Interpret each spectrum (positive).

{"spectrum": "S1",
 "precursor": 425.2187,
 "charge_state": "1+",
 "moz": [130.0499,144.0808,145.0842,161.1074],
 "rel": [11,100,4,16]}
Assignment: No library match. Tentative formulas, best first: C23H29N4O4+ 0.21. Fragments with one fitting formula: 161.1074 C10H13N2+, 144.0808 C10H10N+, 130.0499 C5H8NO3+. RT = 90 s

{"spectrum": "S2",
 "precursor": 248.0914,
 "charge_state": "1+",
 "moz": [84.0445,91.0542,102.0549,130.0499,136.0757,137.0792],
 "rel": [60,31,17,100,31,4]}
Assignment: Tentatively N-Phenylacetylglutamic acid, O=C(O)CCC(NC(=O)Cc1ccccc1)C(=O)O or a related isomer (C13H15NO5, [M+H-H2O]+). RT = 90 s.
Candidates for C13H15NO5 [M+H-H2O]+, with the chance of each: N-Phenylacetylglutamic acid, O=C(O)CCC(NC(=O)Cc1ccccc1)C(=O)O: 0.45; something else: 0.55
Peak assignments: 136.0757 = C8H10NO+; 130.0499 = C5H8NO3+; 102.0549 = C4H8NO2+; 91.0542 = C7H7+; 84.0445 = C4H6NO+

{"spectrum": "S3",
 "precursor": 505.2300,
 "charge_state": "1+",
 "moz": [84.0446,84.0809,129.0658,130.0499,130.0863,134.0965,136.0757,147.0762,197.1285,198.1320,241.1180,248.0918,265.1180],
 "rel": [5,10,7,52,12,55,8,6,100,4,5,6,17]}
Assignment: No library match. No confident formula. Fragments with one fitting formula: 147.0762 C5H11N2O3+, 136.0757 C8H10NO+, 134.0965 C9H12N+, 130.0863 C6H12NO2+, 130.0499 C5H8NO3+, 129.0658 C5H9N2O2+, 84.0809 C5H10N+, 84.0446 C4H6NO+. RT = 93 s

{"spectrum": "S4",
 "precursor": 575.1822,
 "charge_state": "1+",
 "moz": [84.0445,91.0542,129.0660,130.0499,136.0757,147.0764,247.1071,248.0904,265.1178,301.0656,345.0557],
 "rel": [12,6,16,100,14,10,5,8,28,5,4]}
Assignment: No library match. Tentative formulas, best first: C22H31N4O14+ 0.32. Fragments with one fitting formula: 147.0764 C5H11N2O3+, 136.0757 C8H10NO+, 130.0499 C5H8NO3+, 129.0660 C5H9N2O2+, 91.0542 C7H7+, 84.0445 C4H6NO+. RT = 101 s

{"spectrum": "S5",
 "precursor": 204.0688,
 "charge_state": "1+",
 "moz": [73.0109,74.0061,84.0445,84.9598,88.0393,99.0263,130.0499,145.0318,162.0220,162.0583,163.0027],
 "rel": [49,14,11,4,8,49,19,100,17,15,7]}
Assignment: Tentatively N-acetyl-S-allylcysteine, C=CCSCC(NC(C)=O)C(=O)O (C8H13NO3S, [M+H]+). RT = 101 s.
Candidates for C8H13NO3S [M+H]+, with the chance of each: N-acetyl-S-allylcysteine, C=CCSCC(NC(C)=O)C(=O)O: 0.53; something else: 0.47
Peak assignments: 162.0583 = C6H12NO2S+ (loss of C2H2O); 162.0220 = C5H8NO3S+ (loss of C3H6); 145.0318 = C6H9O2S+ (loss of C2H5NO); 130.0499 = C5H8NO3+ (loss of C3H6S); 99.0263 = C5H7S+; 88.0393 = C3H6NO2+; 84.0445 = C4H6NO+; 74.0061 = C2H4NS+; 73.0109 = C3H5S+

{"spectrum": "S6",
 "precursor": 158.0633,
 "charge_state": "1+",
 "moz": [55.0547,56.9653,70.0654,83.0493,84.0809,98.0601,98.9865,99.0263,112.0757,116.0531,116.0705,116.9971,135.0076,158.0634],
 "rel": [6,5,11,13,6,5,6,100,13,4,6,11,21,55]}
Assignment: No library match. Tentative formulas, best first: C7H12NOS+ 0.68. Assuming C7H12NOS+: main product ions: 116.0531 C5H10NS+, 112.0757 C6H10NO+, 99.0263 C5H7S+, 98.0601 C5H8NO+, 84.0809 C5H10N+, 83.0493 C5H7O+, 70.0654 C4H8N+, 55.0547 C4H7+. RT = 103 s

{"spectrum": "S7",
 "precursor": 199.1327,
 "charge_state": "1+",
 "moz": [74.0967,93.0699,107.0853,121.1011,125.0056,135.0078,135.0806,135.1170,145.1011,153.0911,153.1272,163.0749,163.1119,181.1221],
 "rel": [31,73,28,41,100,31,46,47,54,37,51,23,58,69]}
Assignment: C11H19O3+; most likely C11H18O3 as [M+H]+. No structure assigned. RT = 103 s.
Peak assignments: 181.1221 = C11H17O2+ (loss of H2O); 163.1119 = C11H15O+ (loss of 2 H2O); 153.1272 = C10H17O+ (loss of CH2O2); 153.0911 = C9H13O2+ (loss of C2H6O); 145.1011 = C11H13+ (loss of 3 H2O); 135.1170 = C10H15+ (loss of CH2O2 + H2O); 135.0806 = C9H11O+ (loss of C2H8O2); 121.1011 = C9H13+ (loss of C2H6O3); 107.0853 = C8H11+ (loss of C3H8O3); 93.0699 = C7H9+

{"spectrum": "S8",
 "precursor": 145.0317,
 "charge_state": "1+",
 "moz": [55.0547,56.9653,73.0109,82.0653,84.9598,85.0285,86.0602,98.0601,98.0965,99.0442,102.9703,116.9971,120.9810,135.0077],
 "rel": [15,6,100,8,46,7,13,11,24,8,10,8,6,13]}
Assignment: Composition C6H9O2S+; not identified further. May be an in-source fragment. RT = 105 s

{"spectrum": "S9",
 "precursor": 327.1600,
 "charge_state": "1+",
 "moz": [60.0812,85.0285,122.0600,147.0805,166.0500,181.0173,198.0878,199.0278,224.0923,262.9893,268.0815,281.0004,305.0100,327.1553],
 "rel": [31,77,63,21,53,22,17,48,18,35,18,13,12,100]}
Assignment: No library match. No confident formula. Fragments with one fitting formula: 122.0600 C7H8NO+, 85.0285 C4H5O2+, 60.0812 C3H10N+. Commonly read as 85.0285 (the acylcarnitine marker), though other structures fit. RT = 115 s

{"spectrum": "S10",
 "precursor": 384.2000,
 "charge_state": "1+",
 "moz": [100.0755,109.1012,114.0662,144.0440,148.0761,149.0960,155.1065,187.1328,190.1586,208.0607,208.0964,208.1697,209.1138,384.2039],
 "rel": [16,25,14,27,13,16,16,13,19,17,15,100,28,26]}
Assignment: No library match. No confident formula. Fragments with one fitting formula: 155.1065 C9H15O2+, 149.0960 C10H13O+, 114.0662 C4H8N3O+, 109.1012 C8H13+, 100.0755 C5H10NO+. RT = 117 s

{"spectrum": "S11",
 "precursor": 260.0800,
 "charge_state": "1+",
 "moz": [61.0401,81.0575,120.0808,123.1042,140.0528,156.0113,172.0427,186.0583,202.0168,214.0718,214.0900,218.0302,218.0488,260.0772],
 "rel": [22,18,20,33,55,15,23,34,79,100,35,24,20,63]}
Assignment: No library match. No confident formula. Fragments with one fitting formula: 120.0808 C8H10N+. Commonly read as 120.0808 (phenylalanine immonium), though other structures fit. RT = 118 s

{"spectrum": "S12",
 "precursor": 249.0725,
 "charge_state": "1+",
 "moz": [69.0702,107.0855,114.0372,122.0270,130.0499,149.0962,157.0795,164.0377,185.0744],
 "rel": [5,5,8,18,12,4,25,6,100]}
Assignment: C9H17N2O2S2+; most likely C9H16N2O2S2 as [M+H]+. No structure assigned. RT = 123 s.
Peak assignments: 185.0744 = C8H13N2OS+ (loss of CH4OS); 157.0795 = C7H13N2S+ (loss of C2H4O2S); 122.0270 = C3H8NO2S+; 114.0372 = C5H8NS+; 107.0855 = C8H11+; 69.0702 = C5H9+

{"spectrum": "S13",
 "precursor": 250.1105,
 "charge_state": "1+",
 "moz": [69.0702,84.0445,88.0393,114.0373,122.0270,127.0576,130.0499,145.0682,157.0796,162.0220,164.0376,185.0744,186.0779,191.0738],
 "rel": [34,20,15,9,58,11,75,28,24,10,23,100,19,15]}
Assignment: C10H20NO4S+; most likely C10H19NO4S as [M+H]+. No structure assigned. RT = 125 s.
Peak assignments: 191.0738 = C8H15O3S+ (loss of C2H5NO); 164.0376 = C5H10NO3S+ (loss of C5H10O); 162.0220 = C5H8NO3S+ (loss of C5H12O); 145.0682 = C7H13OS+; 130.0499 = C5H8NO3+; 127.0576 = C7H11S+; 122.0270 = C3H8NO2S+; 114.0373 = C5H8NS+; 88.0393 = C3H6NO2+; 84.0445 = C4H6NO+; 69.0702 = C5H9+

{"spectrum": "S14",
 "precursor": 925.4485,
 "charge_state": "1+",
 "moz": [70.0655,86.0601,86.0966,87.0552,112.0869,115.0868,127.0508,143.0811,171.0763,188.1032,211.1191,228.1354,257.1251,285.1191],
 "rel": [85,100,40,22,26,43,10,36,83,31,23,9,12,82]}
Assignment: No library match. No confident formula. Fragments with one fitting formula: 171.0763 C7H11N2O3+, 143.0811 C6H11N2O2+, 115.0868 C5H11N2O+, 112.0869 C5H10N3+, 87.0552 C3H7N2O+, 86.0966 C5H12N+, 86.0601 C4H8NO+, 70.0655 C4H8N+. Commonly read as 86.0966 (leucine or isoleucine immonium), 70.0655 (proline immonium), though other structures fit. RT = 125 s

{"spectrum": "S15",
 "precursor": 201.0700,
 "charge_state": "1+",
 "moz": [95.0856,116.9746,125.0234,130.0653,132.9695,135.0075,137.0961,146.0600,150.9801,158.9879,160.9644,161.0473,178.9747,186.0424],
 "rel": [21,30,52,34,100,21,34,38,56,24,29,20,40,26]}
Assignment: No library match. No confident formula. Fragments with one fitting formula: 95.0856 C7H11+. RT = 129 s

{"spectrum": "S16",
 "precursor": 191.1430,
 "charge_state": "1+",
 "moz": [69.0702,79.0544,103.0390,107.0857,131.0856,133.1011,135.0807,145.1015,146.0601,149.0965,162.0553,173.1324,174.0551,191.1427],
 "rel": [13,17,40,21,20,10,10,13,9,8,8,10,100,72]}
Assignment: Ion formula probably C13H19O+. RT = 130 s

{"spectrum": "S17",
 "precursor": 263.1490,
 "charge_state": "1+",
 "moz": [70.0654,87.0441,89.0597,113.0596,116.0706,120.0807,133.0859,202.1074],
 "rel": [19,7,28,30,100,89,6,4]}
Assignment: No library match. No confident formula. Fragments with one fitting formula: 133.0859 C6H13O3+, 120.0807 C8H10N+, 116.0706 C5H10NO2+, 113.0596 C6H9O2+, 89.0597 C4H9O2+, 87.0441 C4H7O2+, 70.0654 C4H8N+. Commonly read as 120.0807 (phenylalanine immonium), 89.0597 (polyethylene glycol unit), 70.0654 (proline immonium), though other structures fit. RT = 132 s

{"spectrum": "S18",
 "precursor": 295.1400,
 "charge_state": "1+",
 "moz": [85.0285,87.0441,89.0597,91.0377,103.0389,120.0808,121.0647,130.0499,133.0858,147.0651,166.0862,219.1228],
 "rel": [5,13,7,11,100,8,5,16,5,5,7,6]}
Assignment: C12H23O8+; most likely C12H22O8 as [M+H]+. No structure assigned. RT = 134 s.
Peak assignments: 219.1228 = C10H19O5+ (loss of C2H4O3); 147.0651 = C6H11O4+; 133.0858 = C6H13O3+; 121.0647 = C8H9O+; 103.0389 = C4H7O3+; 89.0597 = C4H9O2+; 87.0441 = C4H7O2+; 85.0285 = C4H5O2+

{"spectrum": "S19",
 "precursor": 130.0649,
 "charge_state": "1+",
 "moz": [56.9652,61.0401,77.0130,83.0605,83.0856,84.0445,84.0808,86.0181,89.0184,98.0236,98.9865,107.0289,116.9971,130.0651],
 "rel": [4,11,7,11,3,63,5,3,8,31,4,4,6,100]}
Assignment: Composition C9H8N+; not identified further. May be an in-source fragment. Much of the strong signal is not assigned to this ion. RT = 135 s

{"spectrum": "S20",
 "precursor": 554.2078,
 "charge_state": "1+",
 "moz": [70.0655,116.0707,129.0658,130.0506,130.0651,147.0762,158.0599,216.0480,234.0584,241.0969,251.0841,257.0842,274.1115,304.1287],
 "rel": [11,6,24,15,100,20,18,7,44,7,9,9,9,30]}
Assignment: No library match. No confident formula. Fragments with one fitting formula: 147.0762 C5H11N2O3+, 130.0651 C9H8N+, 129.0658 C5H9N2O2+, 116.0707 C5H10NO2+, 70.0655 C4H8N+. Commonly read as 130.0651 (indole methylene), though other structures fit. RT = 136 s

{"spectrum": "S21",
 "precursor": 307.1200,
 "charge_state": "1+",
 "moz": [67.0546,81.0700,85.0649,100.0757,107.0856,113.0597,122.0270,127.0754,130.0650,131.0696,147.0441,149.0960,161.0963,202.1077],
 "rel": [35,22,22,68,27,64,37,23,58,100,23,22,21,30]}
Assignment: Ion formula probably C16H19O6+. RT = 138 s.
Peak assignments: 161.0963 = C11H13O+; 149.0960 = C10H13O+; 147.0441 = C9H7O2+; 131.0696 = C6H11O3+; 127.0754 = C7H11O2+; 113.0597 = C6H9O2+; 107.0856 = C8H11+; 85.0649 = C5H9O+; 81.0700 = C6H9+; 67.0546 = C5H7+

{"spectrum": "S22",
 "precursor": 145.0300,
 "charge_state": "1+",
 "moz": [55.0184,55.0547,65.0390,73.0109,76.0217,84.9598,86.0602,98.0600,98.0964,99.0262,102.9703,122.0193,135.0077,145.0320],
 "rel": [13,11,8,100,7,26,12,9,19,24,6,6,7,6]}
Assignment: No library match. No confident formula. Fragments with one fitting formula: 98.0600 C5H8NO+, 65.0390 C5H5+. RT = 138 s

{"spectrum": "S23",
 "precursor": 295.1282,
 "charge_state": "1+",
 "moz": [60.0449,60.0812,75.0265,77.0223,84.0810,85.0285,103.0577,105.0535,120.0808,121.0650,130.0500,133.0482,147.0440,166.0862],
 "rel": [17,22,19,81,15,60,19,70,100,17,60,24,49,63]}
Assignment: C14H19N2O5+; most likely C14H18N2O5 as [M+H]+. No structure assigned. This scan alone may not settle the call. RT = 139 s.
Candidates for C14H18N2O5 [M+H]+, with the chance of each: Glutamylphenylalanine, NC(CCC(=O)NC(Cc1ccccc1)C(=O)O)C(=O)O: 0.26; NC(=O)CCC(NC(Cc1ccccc1)C(=O)O)C(=O)O: 0.09; something else: 0.65
Peak assignments: 166.0862 = C9H12NO2+; 147.0440 = C9H7O2+; 130.0500 = C5H8NO3+; 121.0650 = C8H9O+; 120.0808 = C8H10N+; 85.0285 = C4H5O2+; 84.0810 = C5H10N+; 60.0812 = C3H10N+; 60.0449 = C2H6NO+

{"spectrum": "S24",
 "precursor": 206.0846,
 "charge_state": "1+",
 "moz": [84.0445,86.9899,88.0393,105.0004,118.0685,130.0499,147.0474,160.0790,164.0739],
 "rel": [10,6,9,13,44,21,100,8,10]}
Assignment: Tentatively N-Acetyl-S-propyl-cysteine, CCCSCC(NC(C)=O)C(=O)O (C8H15NO3S, [M+H]+). Class: Carboxylic acids and derivatives. RT = 144 s.
Candidates for C8H15NO3S [M+H]+, with the chance of each: N-Acetyl-S-propyl-cysteine, CCCSCC(NC(C)=O)C(=O)O: 0.67; something else: 0.33
Peak assignments: 164.0739 = C6H14NO2S+ (loss of C2H2O); 160.0790 = C7H14NOS+ (loss of CH2O2); 147.0474 = C6H11O2S+ (loss of C2H5NO); 130.0499 = C5H8NO3+ (loss of C3H8S); 118.0685 = C5H12NS+ (loss of C3H4O3); 105.0004 = C3H5O2S+; 88.0393 = C3H6NO2+; 86.9899 = C3H3OS+; 84.0445 = C4H6NO+

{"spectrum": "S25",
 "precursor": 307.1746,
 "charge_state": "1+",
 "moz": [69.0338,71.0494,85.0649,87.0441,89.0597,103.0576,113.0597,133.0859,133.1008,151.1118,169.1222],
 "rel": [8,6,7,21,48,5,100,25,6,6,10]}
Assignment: Ion formula probably C14H27O7+. RT = 149 s.
Peak assignments: 169.1222 = C10H17O2+; 151.1118 = C10H15O+; 133.1008 = C10H13+; 133.0859 = C6H13O3+; 113.0597 = C6H9O2+; 89.0597 = C4H9O2+; 87.0441 = C4H7O2+; 85.0649 = C5H9O+; 71.0494 = C4H7O+; 69.0338 = C4H5O+

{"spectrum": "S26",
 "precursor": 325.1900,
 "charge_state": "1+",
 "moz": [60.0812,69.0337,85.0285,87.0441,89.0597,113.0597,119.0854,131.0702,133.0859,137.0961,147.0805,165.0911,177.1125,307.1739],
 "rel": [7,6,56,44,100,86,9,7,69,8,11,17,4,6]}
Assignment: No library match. Tentative formulas, best first: C12H29N4O4S+ 0.31. Fragments with one fitting formula: 137.0961 C9H13O+, 133.0859 C6H13O3+, 131.0702 C6H11O3+, 119.0854 C9H11+, 113.0597 C6H9O2+, 89.0597 C4H9O2+, 87.0441 C4H7O2+, 85.0285 C4H5O2+, 69.0337 C4H5O+, 60.0812 C3H10N+. Commonly read as 133.0859 (polyethylene glycol unit), 89.0597 (polyethylene glycol unit), 85.0285 (the acylcarnitine marker), though other structures fit. RT = 149 s

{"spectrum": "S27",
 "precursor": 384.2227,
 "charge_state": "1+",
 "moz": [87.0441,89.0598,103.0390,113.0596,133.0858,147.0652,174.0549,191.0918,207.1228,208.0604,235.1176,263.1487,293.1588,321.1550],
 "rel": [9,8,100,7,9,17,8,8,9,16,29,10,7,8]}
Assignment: Ion formula probably C16H34NO9+. RT = 151 s.
Candidates for C16H30O9 [M+NH4]+, with the chance of each: CCOC(=O)COCCOCCOCCOCCOCC(=O)OCC: 0.22; CC(C)(C)OC(=O)COCCOCCOCCOCCOCC(=O)O: 0.08; something else: 0.70
Peak assignments: 321.1550 = C14H25O8+ (loss of C2H9NO); 293.1588 = C13H25O7+ (loss of C3H9NO2); 263.1487 = C12H23O6+; 235.1176 = C10H19O6+; 208.0604 = C10H10NO4+; 207.1228 = C9H19O5+; 191.0918 = C8H15O5+; 174.0549 = C10H8NO2+; 147.0652 = C6H11O4+; 133.0858 = C6H13O3+; 113.0596 = C6H9O2+; 103.0390 = C4H7O3+; 89.0598 = C4H9O2+; 87.0441 = C4H7O2+

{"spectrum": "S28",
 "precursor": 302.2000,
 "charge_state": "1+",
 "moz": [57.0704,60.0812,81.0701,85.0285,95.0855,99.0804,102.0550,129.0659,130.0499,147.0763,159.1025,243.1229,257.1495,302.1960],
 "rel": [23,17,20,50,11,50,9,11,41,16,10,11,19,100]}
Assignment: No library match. No confident formula. Fragments with one fitting formula: 102.0550 C4H8NO2+, 99.0804 C6H11O+, 95.0855 C7H11+, 85.0285 C4H5O2+, 81.0701 C6H9+, 60.0812 C3H10N+, 57.0704 C4H9+. Commonly read as 85.0285 (the acylcarnitine marker), though other structures fit. RT = 154 s

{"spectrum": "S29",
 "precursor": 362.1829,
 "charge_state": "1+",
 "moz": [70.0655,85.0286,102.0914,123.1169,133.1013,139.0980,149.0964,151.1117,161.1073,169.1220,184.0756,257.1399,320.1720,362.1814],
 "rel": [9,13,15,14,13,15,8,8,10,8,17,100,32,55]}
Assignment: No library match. Tentative formulas, best first: C17H24N5O4+ 0.55. The first would be C17H23N5O4 as [M+H]+. Assuming C17H24N5O4+: peaks explained: 320.1720 C15H22N5O3+, 257.1399 C14H17N4O+, 184.0756 C12H10NO+, 169.1220 C10H17O2+, 161.1073 C10H13N2+, 151.1117 C10H15O+, 149.0964 C10H13O+, 139.0980 C6H11N4+, 133.1013 C10H13+, 123.1169 C9H15+, 102.0914 C5H12NO+, 85.0286 C4H5O2+, 70.0655 C4H8N+. Mass differences fit C2H2O to 320.1720. RT = 155 s

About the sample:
Organism or sample type: Homo sapiens
Instrument: Q Exactive
Study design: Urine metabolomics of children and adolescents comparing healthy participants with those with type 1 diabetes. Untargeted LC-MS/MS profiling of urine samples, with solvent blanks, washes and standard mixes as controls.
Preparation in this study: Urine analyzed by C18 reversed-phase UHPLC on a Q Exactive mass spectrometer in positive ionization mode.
Method: C18 RP-UHPLC positive mode, Q Exactive
Clinical group: healthy
Material: urine
Project: SEED Grants - - Urine
Tags: GNPS, Urine, SEED Grants, Metabolomics
Accession: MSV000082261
